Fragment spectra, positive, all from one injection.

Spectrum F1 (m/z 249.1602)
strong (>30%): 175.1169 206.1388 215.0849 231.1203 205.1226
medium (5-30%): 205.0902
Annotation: Ion formula probably C12H22N2NaO2+. Another ion of the same compound would help confirm this. Eluted at 79 s.

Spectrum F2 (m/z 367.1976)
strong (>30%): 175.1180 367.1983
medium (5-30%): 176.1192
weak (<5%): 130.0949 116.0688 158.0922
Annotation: Formula: undetermined. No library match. Eluted at 152 s.

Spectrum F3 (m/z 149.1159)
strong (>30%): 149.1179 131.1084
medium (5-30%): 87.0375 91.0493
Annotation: Ion formula probably C7H17O3+. A better scan would help confirm this. Eluted at 131 s.

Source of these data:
Source: Homo sapiens
Acquired on: maXis
Preparation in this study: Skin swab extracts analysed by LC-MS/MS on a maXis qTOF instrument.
Material: skin swab extract
Project: skin swabs
Tags: skin swabs, lesions
MassIVE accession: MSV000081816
